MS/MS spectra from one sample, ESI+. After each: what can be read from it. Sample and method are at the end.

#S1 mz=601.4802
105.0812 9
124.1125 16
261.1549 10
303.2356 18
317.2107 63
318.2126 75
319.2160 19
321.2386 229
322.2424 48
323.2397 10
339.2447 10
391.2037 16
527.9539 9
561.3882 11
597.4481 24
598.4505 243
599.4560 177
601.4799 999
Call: Ion formula probably C36H66NaO5+. A better scan would help confirm this. Retention 9.1 min.

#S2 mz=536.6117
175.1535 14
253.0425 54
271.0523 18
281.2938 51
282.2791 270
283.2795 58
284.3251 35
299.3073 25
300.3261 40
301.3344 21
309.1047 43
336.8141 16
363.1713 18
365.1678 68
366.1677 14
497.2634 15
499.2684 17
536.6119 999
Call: Ion formula probably C37H78N+. A better scan would help confirm this. Retention 8.9 min.

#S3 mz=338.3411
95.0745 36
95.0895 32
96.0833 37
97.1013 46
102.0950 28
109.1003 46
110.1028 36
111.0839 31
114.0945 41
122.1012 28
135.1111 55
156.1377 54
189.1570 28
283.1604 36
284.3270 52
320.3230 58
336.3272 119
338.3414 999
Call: Ion formula probably C22H44NO+. Retention 9.0 min.

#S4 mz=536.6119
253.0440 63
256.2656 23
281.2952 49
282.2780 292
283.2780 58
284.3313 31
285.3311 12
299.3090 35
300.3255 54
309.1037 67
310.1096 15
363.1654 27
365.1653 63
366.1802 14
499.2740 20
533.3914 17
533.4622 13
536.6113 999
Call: Ion formula probably C37H78N+. Retention 9.0 min.

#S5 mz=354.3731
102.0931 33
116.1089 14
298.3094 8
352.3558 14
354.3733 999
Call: Ion formula probably C23H48NO+. A better scan would help confirm this. Retention 9.1 min.

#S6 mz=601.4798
219.1745 11 C15H23O+
303.2301 10 C18H32NaO2+
319.2234 112 C18H32NaO3+
320.2259 29
321.2395 108 C18H34NaO3+
322.2422 28
599.4402 17
599.5146 12
601.4788 999 precursor
Call: C36H66NaO5+; most likely C36H66O5 as [M+Na]+. No structure assigned. Retention 9.1 min.
Possible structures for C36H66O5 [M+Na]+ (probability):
- CCCCCCC(O)CC=CCCCCCCCC(=O)OC(=O)CCCCCCCC=CCC(O)CCCCCC, p=0.23
- CCCCCCC(O)CC=CCCCCCCCC(=O)OC(CC=CCCCCCCCC(=O)O)CCCCCC, p=0.10
- CCCCCCC(CC=CCCCCCCCC(=O)O)OC(CC=CCCCCCCCC(=O)O)CCCCCC, p=0.06
- CCCCCC=CCC(CCCCCCCCC(=O)O)OC(CC=CCCCCC)CCCCCCCCC(=O)O, p=0.05
- 10-[(Z)-10-hydroxyoctadec-12-enoyl]oxyoctadec-12-enoic acid, CCCCCC=CCC(O)CCCCCCCCC(=O)OC(CC=CCCCCC)CCCCCCCCC(=O)O, p=0.05
- none of these, p=0.51

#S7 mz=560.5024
250.2526 94 C17H32N+
262.2526 999 C18H32N+
263.2560 185
280.2629 165 C18H34NO+
281.2656 36
Call: A weak lead: Cer 36:4;O2, C36H65NO3, [M+H]+. Retention 9.2 min.

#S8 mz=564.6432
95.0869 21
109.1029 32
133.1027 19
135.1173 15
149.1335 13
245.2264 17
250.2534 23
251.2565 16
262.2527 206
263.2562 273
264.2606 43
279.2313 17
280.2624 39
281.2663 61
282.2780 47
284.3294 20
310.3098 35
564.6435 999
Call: By mass alone: 135.1173 C10H15+, 133.1027 C10H13+, 95.0869 C7H11+. Formula: undetermined. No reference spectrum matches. Retention 9.1 min.

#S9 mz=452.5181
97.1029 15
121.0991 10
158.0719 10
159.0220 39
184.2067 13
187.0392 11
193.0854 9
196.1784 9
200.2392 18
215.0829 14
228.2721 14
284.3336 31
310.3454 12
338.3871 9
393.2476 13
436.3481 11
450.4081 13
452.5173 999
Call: Ion formula probably C31H66N+. Retention 9.0 min.

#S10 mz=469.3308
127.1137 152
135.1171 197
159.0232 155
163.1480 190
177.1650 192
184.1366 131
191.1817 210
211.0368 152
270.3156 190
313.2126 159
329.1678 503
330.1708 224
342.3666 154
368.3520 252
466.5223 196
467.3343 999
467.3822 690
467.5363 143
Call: Ion formula probably C30H45O4+. A better scan would help confirm this. Retention 9.0 min.

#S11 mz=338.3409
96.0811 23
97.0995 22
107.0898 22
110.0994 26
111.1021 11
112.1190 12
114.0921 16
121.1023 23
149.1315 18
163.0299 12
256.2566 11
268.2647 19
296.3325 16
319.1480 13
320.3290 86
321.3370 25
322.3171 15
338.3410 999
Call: Composition C22H44NO+; not identified further. Retention 9.1 min.

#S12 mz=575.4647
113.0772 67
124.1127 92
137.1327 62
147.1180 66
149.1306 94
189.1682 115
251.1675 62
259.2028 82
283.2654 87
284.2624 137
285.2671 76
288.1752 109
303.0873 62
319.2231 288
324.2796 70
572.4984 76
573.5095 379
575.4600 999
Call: By mass alone: 147.1180 C11H15+, 137.1327 C10H17+, 124.1127 C8H14N+. Formula: undetermined. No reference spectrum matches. Retention 9.2 min.

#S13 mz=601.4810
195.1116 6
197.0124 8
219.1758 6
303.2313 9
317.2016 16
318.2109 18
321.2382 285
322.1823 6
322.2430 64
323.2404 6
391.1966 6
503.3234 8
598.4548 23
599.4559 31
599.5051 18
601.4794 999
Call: Ion formula probably C36H66NaO5+. A better scan would help confirm this. Retention 9.1 min.

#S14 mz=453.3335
103.0510 47
109.1016 45 C8H13+
121.1012 73 C9H13+
168.1413 45
187.0073 49
187.0381 999 C9H8NaO3+
188.0398 83
200.2359 109
204.1831 39
205.0459 44
228.0667 49
231.0725 52
284.3278 50
338.3792 86
400.4028 44
451.3380 41
451.3683 87
453.3377 54 precursor
Call: Ion formula probably C28H46NaO3+. A better scan would help confirm this. Retention 9.2 min.

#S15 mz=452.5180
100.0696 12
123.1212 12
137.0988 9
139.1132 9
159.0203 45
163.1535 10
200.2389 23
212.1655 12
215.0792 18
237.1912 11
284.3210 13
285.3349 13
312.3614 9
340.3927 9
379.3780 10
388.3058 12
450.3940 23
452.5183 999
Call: Ion formula probably C31H66N+. A better scan would help confirm this. Retention 8.9 min.

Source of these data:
Study organism: Trachymyrmex septentrionalis
Acquired on: maXis
Method: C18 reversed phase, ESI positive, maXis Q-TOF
Extract: dichloromethane:methanol 2:1
Material: corn flour
Data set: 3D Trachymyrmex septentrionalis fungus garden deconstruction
